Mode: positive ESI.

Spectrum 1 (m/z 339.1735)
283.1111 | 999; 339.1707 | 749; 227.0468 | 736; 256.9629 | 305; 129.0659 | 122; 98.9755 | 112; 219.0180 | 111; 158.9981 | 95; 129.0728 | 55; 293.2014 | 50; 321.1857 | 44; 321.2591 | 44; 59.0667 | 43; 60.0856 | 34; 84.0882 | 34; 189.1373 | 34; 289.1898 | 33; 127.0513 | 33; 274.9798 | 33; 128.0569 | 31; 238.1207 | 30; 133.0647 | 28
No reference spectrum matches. Formula: undetermined. Neutral losses: C4H8 to 283.1111. Low-mass fragments fit 129.0659 C5H9N2O2+. RT = 1.1 min

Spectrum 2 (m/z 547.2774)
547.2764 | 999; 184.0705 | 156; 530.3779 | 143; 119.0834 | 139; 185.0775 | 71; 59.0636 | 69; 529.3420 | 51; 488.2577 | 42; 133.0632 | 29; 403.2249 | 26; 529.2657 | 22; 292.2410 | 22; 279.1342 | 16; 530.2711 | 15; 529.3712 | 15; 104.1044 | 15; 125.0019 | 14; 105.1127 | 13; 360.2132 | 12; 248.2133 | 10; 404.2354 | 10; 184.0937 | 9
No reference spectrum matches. Formula: undetermined. Neutral losses: H2O to 529.2657. Low-mass fragments fit 105.1127 C3H13N4+. RT = 1.6 min

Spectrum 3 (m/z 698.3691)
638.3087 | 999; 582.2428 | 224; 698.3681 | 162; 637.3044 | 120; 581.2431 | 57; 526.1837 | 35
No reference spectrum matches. Candidate ion formulas, none certain: C42H52NO8+ 0.20. RT = 2.6 min

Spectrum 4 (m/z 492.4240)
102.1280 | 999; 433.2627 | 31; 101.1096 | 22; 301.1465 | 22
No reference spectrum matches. Candidate ion formulas, none certain: C27H58NO6+ 0.68. Low-mass fragments fit 102.1280 C6H16N+. RT = 3.6 min

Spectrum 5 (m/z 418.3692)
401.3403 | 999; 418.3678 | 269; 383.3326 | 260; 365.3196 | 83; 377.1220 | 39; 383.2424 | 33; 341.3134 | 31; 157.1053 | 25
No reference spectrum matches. Candidate ion formulas, none certain: C27H48NO2+ 0.43. Neutral losses: H2O + NH3 to 383.3326. RT = 4.2 min

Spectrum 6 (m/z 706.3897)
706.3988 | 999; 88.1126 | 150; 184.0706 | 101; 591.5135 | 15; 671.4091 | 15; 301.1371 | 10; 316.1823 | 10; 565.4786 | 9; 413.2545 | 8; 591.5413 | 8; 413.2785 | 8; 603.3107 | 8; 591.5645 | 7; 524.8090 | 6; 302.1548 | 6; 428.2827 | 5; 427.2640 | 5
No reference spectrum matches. Candidate ion formulas, none certain: C39H57NNaO9+ 0.08. Low-mass fragments fit 88.1126 C5H14N+. RT = 4.3 min

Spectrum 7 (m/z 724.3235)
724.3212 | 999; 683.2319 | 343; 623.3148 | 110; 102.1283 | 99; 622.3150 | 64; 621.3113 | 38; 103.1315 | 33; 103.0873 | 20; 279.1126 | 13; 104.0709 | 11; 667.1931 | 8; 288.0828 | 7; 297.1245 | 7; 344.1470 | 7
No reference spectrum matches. Formula: undetermined. Low-mass fragments fit 103.0873 C4H11N2O+, 102.1283 C6H16N+. RT = 4.8 min

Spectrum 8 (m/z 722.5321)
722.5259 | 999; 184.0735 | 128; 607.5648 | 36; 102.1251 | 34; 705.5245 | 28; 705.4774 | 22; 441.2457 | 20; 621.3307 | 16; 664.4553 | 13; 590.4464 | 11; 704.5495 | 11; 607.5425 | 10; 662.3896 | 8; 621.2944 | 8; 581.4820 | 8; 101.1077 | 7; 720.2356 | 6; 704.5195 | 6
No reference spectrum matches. Candidate ion formulas, none certain: C40H72N3O8+ 0.08. Low-mass fragments fit 101.1077 C5H13N2+. RT = 5.3 min

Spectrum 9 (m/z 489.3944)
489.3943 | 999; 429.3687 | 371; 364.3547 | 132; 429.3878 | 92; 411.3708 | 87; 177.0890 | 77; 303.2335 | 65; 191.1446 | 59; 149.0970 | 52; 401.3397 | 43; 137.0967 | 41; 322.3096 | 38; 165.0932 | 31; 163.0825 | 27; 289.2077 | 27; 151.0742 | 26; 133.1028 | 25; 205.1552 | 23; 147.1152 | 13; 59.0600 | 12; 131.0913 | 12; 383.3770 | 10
Best ion formula, uncertain: C31H53O4+. A better scan would help confirm this. RT = 5.8 min

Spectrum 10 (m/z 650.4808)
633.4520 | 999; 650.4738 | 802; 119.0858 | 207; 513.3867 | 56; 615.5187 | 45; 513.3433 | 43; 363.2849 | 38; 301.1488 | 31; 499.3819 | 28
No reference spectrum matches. Formula: undetermined. Neutral losses: NH3 to 633.4520. Low-mass fragments fit 119.0858 C9H11+. RT = 5.9 min

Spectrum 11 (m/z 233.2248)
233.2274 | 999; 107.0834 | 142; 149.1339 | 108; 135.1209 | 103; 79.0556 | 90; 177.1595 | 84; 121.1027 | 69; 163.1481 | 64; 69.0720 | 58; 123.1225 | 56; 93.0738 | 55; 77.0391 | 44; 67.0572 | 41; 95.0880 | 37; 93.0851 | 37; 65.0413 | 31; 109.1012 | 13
Best ion formula, uncertain: C17H29+. This spectrum alone may not be enough to confirm it. RT = 6.1 min

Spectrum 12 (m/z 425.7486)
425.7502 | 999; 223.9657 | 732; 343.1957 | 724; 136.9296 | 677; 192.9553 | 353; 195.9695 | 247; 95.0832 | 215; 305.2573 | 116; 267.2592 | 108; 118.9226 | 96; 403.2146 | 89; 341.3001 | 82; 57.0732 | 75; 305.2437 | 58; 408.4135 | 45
Likely inorganic or metal-containing ion. RT = 6.1 min

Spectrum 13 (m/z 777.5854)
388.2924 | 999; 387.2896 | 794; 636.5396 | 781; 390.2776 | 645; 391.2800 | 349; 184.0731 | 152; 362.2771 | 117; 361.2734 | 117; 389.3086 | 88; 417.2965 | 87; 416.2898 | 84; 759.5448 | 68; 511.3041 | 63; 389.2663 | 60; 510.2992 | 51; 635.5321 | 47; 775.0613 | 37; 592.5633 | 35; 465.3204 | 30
Best ion formula, uncertain: C44H82NaO9+. This ion alone may not settle the call. RT = 7.0 min.
Peak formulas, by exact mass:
184.0731 C9H12O4+•
361.2734 C23H37O3+
387.2896 C25H39O3+
390.2776 C24H38O4+•
391.2800 C22H40NaO4+
417.2965 C24H42NaO4+

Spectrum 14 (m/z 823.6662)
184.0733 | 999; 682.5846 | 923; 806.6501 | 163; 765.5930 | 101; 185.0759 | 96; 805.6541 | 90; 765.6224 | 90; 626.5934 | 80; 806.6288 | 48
A weak lead: SM 43:4;O2, C48H91N2O6P, [M+H]+. RT = 7.4 min.
Peak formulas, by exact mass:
184.0733 C5H15NO4P+
765.5930 C44H82N2O6P+ (C4H10 lost)
765.6224 C45H86N2O5P+ (C3H6O lost)
805.6541 C48H90N2O5P+ (H2O lost)

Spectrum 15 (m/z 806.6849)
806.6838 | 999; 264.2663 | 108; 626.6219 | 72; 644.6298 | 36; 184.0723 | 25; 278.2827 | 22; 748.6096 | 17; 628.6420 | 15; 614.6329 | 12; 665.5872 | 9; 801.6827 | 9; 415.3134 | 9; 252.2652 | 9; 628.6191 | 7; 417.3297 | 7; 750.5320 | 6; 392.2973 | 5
The ion is C49H92NO7+. This ion alone may not settle the call. RT = 8.2 min.
Peak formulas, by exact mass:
184.0723 C9H12O4+•
278.2827 C19H36N+
626.6219 C43H80NO+ (C6H12O6 lost)
644.6298 C43H82NO2+ (C6H10O5 lost)
748.6096 C45H82NO7+ (C4H10 lost)
806.6838 C49H92NO7+ (precursor)

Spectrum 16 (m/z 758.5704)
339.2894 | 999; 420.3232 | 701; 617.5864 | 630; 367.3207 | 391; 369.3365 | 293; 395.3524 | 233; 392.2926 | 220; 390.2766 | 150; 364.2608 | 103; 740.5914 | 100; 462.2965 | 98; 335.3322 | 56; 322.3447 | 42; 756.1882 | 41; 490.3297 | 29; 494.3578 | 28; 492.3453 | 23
Best ion formula, uncertain: C42H81NO8P+. RT = 8.3 min.
Peak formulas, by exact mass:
322.3447 C22H44N+
335.3322 C23H43O+
339.2894 C21H39O3+
364.2608 C18H39NO4P+
367.3207 C23H43O3+
369.3365 C23H45O3+
395.3524 C25H47O3+
420.3232 C22H47NO4P+
462.2965 C23H45NO6P+
617.5864 C41H77O3+ (CH4NO5P lost)

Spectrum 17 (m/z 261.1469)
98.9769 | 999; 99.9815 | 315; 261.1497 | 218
Best ion formula, uncertain: C16H21O3+. Possibly formed in the source. RT = 9.5 min

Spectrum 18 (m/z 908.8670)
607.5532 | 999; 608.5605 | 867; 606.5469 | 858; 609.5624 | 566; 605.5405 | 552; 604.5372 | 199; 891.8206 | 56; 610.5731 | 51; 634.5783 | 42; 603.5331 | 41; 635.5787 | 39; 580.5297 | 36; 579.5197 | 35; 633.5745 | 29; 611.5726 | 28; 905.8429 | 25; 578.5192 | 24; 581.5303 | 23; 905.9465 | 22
The ion is C57H114NO6+. RT = 10.9 min

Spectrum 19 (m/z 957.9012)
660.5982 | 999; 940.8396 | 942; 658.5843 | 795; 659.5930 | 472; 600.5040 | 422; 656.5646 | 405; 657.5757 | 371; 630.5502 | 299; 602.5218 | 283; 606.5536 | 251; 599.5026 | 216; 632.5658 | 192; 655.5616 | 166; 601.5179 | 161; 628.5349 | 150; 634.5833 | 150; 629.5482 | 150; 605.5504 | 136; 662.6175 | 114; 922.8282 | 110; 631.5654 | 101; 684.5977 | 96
Best ion formula, uncertain: C62H118NO5+. What was isolated is the M+1 isotope of that ion. RT = 11.0 min

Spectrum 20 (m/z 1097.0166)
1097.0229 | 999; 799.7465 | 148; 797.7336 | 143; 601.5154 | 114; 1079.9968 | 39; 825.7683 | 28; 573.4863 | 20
The ion is C71H134NO6+. RT = 12.3 min

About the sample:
Organism or sample type: Mus musculus
Study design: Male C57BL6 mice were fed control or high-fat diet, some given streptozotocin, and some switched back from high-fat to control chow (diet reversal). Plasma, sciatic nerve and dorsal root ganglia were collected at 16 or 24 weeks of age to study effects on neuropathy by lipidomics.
This injection: material: sciatic nerve; time: 24 weeks of age; strain: C57BL/6; treatment: high-fat diet plus streptozotocin
Title: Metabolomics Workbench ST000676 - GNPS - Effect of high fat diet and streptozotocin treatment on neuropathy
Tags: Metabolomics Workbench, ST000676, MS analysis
